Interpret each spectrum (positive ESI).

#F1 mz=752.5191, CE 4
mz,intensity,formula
752.5215,100,C42H75NO8P+ precursor
696.4658,9,
695.4595,16,
694.4568,14,C39H67O8P+•
693.4465,33,
572.4692,3,
571.4656,27,
570.4572,18,
569.4538,43,C30H66O7P+
550.4858,3,
549.4830,8,
548.4665,3,
547.4724,16,C35H63O4+
439.2217,3,
237.2223,3,C16H29O+
184.0740,40,C5H15NO4P+
146.9826,37,
86.0974,12,C5H12N+
What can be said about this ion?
Tentative composition C42H75NO8P+. Confidence 0.50.

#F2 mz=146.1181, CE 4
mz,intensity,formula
146.1180,20,C7H16NO2+ precursor
88.0476,5,
87.0891,6,
87.0445,100,C4H7O2+ (C3H9N lost)
What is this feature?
Likely Acetylcholine, CC(=O)OCC[N+](C)(C)C (C7H16NO2, [M]+). Likely class: Organonitrogen compounds. Confidence 0.71.
Chance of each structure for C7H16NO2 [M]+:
  Acetylcholine, CC(=O)OCC[N+](C)(C)C (71%)
  Deoxycarnitine, C[N+](C)(C)CCCC(=O)O (5%)
  not listed (24%)

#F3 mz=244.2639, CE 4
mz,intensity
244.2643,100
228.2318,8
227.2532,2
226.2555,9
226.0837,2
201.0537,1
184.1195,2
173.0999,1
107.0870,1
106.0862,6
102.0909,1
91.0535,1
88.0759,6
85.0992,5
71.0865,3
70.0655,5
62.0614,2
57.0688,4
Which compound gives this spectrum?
The ion is C15H34NO+.
